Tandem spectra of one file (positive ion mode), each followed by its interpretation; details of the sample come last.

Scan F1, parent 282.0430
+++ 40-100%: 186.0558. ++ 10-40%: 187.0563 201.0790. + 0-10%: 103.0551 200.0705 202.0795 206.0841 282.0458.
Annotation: Reads as metal adduct ion. Estimated probability 0.51. Retention 176 s.

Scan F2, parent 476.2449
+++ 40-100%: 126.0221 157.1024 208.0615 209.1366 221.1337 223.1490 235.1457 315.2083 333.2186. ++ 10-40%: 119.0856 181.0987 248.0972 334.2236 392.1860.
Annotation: Fragments: 333.2186 C24H29O+, 315.2083 C24H27+, 223.1490 C17H19+, 208.0615 C10H10NO4+, 157.1024 C12H13+, 126.0221 C2H8NO3S+. Ion formula probably C26H38NO5S+. Estimated probability 0.77. Retention 199 s.

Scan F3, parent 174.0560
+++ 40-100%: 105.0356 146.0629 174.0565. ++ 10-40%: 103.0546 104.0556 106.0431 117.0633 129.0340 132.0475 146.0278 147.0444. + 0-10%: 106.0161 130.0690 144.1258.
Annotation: Losses from the precursor: CH3NO to 129.0340. Fragments with one fitting formula: 103.0546 C8H7+. Retention 202 s.

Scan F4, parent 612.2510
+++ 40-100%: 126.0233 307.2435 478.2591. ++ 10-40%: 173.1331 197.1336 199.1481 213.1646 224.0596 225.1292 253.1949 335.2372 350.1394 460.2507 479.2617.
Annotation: Peaks explained: 335.2372 C24H31O+, 253.1949 C19H25+, 224.0596 C7H14NO5S+, 199.1481 C15H19+, 197.1336 C15H17+, 126.0233 C2H8NO3S+. Ion C26H46NO11S2+, likely [M+H]+ of C26H45NO11S2; structure open. Class: Steroids and steroid derivatives. Estimated probability 0.83. Retention 204 s.

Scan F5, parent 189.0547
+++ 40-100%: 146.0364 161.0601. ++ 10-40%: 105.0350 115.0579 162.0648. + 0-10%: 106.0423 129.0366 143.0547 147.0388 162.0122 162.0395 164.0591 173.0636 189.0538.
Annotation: Losses from the precursor: CO to 161.0601. Ranked ion formulas (unconfirmed): C11H9O3+, score 0.91. If C11H9O3+: peaks explained: 161.0601 C10H9O2+, 105.0350 C7H5O+. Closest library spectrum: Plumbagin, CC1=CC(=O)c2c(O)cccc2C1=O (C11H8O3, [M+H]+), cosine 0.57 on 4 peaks; too weak to name it. Retention 218 s.

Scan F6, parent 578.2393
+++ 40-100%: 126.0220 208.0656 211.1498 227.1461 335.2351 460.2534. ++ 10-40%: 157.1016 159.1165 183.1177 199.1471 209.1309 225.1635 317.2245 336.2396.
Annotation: Main product ions: 335.2351 C24H31O+, 227.1461 C13H23OS+, 208.0656 C7H14NO4S+, 126.0220 C2H8NO3S+. Ion formula probably C26H44NO9S2+. Estimated probability 0.51. Retention 221 s.
Candidates for C26H45NO10S2 [M+H-H2O]+, with the chance of each: 3-Sulfocholyltaurine, CC(CCC(=O)NCCS(=O)(=O)O)C1CCC2C3C(O)CC4CC(OS(=O)(=O)O)CCC4(C)C3CC(O)C12C (0.11) | none of these (0.89)

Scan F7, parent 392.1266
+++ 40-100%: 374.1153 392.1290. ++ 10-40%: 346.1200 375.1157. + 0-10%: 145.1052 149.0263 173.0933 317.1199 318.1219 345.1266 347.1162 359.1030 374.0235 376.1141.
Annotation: Losses from the precursor: H2O to 374.1153, CH2O2 to 346.1200. Ranked ion formulas (unconfirmed): C18H22N3O5S+, score 0.51; C24H19NNaO3+, score 0.48. The first would be C18H21N3O5S as [M+H]+. If C18H22N3O5S+: assigned ions: 374.1153 C18H20N3O4S+, 346.1200 C17H20N3O3S+. Retention 253 s.

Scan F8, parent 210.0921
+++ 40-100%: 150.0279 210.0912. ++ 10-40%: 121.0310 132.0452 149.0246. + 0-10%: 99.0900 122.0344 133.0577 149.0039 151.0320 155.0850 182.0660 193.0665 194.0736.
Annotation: Losses from the precursor: C6H6 to 132.0452. Retention 283 s.

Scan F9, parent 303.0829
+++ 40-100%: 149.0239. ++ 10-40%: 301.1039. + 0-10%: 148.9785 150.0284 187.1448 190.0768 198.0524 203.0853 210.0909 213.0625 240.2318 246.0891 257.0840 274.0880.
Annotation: Ranked ion formulas (unconfirmed): C12H19N2O3S2+, score 0.10. Retention 285 s.

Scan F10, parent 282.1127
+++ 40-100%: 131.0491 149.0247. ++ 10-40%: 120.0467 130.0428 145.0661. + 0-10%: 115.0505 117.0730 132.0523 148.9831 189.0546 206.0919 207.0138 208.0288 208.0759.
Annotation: Main product ions: 149.0247 C8H5O3+, 145.0661 C10H9O+, 131.0491 C9H7O+. Ion formula probably C17H16NO3+. Estimated probability 0.52. Retention 291 s.

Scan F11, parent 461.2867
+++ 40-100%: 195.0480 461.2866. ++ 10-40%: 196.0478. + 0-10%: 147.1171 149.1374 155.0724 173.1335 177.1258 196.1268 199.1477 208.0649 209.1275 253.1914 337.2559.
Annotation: Ion formula probably C25H42NaO6+. A better scan would help confirm this. Retention 302 s.

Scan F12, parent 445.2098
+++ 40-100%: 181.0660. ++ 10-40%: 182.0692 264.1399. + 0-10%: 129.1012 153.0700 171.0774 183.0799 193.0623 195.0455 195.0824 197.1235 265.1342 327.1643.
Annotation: Ranked ion formulas (unconfirmed): C27H29N2O4+, score 0.10. Retention 303 s.

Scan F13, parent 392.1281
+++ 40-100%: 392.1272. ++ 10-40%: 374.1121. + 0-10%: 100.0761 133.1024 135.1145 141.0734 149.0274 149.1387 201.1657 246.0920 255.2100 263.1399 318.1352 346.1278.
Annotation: Fragments with one fitting formula: 149.1387 C5H17N4O+. Retention 305 s.

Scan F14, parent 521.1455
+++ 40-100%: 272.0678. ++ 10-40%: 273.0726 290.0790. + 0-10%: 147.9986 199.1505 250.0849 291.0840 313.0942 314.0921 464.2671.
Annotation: Ion formula probably C32H22N2NaO4+. This ion alone may not settle the call. Estimated probability 0.64. Retention 310 s.

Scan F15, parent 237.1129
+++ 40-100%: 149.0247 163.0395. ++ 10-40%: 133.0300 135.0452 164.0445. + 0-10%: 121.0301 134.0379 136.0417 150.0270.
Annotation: Fragment formulas: 163.0395 C9H7O3+, 149.0247 C8H5O3+, 135.0452 C8H7O2+, 133.0300 C8H5O2+. Likely Butyl methyl phthalate, CCCCOC(=O)c1ccccc1C(=O)OC or a close isomer (C13H16O4, [M+H]+). Class: Benzene and substituted derivatives. Estimated probability 0.72. Retention 323 s.
Candidates for C13H16O4 [M+H]+, with the chance of each: Butyl methyl phthalate, CCCCOC(=O)c1ccccc1C(=O)OC (0.72) | none of these (0.28)

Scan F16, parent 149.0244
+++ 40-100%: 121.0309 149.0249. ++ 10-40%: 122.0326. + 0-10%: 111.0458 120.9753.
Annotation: Losses from the precursor: CO to 121.0309. The ion is C8H5O3+. May be an in-source fragment. Retention 325 s.

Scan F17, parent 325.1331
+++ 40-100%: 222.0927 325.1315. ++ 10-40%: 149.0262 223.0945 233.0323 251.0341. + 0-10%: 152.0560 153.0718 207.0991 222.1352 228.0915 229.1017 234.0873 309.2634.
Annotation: Ion C22H17N2O+, likely [M+H]+ of C22H16N2O; structure open. A better scan would help confirm this. Estimated probability 0.76. Retention 329 s.
Candidates for C22H16N2O [M+H]+, with the chance of each: O=C1C(=Nc2ccccc2)C=C(Nc2ccccc2)c2ccccc21 (0.12) | none of these (0.88)

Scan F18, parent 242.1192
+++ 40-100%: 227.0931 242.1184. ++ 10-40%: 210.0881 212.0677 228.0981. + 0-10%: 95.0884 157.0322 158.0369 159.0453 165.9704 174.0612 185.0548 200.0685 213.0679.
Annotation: Ranked ion formulas (unconfirmed): C15H16NO2+, score 0.23. Retention 355 s.

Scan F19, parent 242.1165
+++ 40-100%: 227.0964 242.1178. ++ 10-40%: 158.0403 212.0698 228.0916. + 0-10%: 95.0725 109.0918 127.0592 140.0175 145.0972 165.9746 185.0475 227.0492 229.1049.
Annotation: Ion formula probably C15H16NO2+. Estimated probability 0.54. Retention 355 s.
Candidates for C15H15NO2 [M+H]+, with the chance of each: 1,8-dimethoxy-9-methylcarbazole, COc1cccc2c3cccc(OC)c3n(C)c12 (0.08) | Glycozolidine, COc1ccc2[nH]c3cc(OC)c(C)cc3c2c1 (0.06) | none of these (0.86)

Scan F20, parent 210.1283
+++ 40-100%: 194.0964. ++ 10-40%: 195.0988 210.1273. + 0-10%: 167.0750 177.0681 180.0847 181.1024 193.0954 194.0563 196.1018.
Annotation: Ranked ion formulas (unconfirmed): C15H16N+, score 0.81. The first would be C15H15N as [M+H]+. Retention 355 s.

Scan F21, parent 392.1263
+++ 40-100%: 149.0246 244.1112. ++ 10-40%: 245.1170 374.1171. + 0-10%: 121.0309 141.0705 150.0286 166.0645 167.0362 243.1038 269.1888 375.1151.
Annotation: Losses from the precursor: H2O to 374.1171. Ranked ion formulas (unconfirmed): C18H22N3O5S+, score 0.71. The first would be C18H21N3O5S as [M+H]+. If C18H22N3O5S+: fragments: 374.1171 C18H20N3O4S+, 244.1112 C10H18N3O2S+, 149.0246 C8H5O3+, 141.0705 C11H9+. Retention 359 s.

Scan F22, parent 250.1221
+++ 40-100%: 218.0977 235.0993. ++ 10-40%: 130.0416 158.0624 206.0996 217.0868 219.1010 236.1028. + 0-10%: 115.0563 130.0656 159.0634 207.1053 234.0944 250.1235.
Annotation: Losses from the precursor: CH4O to 218.0977. Assigned ions: 218.0977 C16H12N+, 130.0656 C9H8N+. Ion C17H16NO+, likely [M+H]+ of C17H15NO; structure open. Estimated probability 0.71. Retention 373 s.

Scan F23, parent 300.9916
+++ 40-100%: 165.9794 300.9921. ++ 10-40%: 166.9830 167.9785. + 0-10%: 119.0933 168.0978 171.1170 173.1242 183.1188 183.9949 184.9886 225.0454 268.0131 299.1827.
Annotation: Ion C14H9N2S3+, likely [M+H]+ of C14H8N2S3; structure open. Estimated probability 0.80. Retention 374 s.

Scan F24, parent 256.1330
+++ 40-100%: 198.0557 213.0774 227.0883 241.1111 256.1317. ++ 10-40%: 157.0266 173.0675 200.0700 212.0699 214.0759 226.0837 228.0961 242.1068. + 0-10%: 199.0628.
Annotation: Losses from the precursor: C4H8 to 200.0700. Peaks explained: 212.0699 C13H10NO2+, 200.0700 C12H10NO2+, 198.0557 C12H8NO2+. Ion C16H18NO2+, likely [M+H]+ of C16H17NO2; structure open. Estimated probability 0.87. Retention 375 s.

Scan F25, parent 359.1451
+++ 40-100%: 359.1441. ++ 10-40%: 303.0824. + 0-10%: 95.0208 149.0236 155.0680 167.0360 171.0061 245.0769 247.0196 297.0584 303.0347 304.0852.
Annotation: Losses from the precursor: C4H8 to 303.0824. Ranked ion formulas (unconfirmed): C15H23N2O8+, score 0.22. Retention 378 s.

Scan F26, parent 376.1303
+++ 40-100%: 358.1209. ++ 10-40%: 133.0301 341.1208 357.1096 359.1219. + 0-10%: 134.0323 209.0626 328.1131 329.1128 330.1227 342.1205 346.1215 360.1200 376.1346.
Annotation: Losses from the precursor: H2O to 358.1209. Ranked ion formulas (unconfirmed): C18H19FN3O5+, score 0.65. The first would be C18H18FN3O5 as [M+H]+. If C18H19FN3O5+: assigned ions: 358.1209 C18H17FN3O4+, 330.1227 C17H17FN3O3+, 329.1128 C17H17N2O5+. Retention 389 s.

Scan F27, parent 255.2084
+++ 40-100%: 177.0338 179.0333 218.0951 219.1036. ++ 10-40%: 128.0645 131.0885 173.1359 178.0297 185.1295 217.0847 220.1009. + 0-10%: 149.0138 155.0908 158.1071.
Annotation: The ion is C19H27+. A better scan would help confirm this. Much of the strong signal is not assigned to this ion. Retention 392 s.

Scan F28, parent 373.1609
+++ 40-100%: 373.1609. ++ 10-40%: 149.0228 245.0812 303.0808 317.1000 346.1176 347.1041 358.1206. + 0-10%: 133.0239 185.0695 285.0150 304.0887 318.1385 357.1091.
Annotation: Losses from the precursor: C4H8 to 317.1000. Peaks explained: 317.1000 C15H18NaO6+, 149.0228 C8H5O3+. Ion formula probably C19H26NaO6+. Retention 393 s.

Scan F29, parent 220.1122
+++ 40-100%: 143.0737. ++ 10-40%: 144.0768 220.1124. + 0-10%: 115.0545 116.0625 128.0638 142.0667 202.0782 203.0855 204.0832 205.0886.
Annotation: [M+H]+ of C16H13N; a weak lead is N-Phenyl-1-naphthylamine, c1ccc(Nc2cccc3ccccc23)cc1 or something close to it. Class: Naphthalenes. Estimated probability 0.64. Retention 394 s.
Candidates for C16H13N [M+H]+, with the chance of each: N-Phenyl-1-naphthylamine, c1ccc(Nc2cccc3ccccc23)cc1 (0.29) | N-Phenyl-2-naphthylamine, c1ccc(Nc2ccc3ccccc3c2)cc1 (0.28) | C1=CC(=CNc2ccc3ccccc3c2)C=C1 (0.04) | none of these (0.39)

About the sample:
Source given for the study: animalia
MS platform: maXis
Preparation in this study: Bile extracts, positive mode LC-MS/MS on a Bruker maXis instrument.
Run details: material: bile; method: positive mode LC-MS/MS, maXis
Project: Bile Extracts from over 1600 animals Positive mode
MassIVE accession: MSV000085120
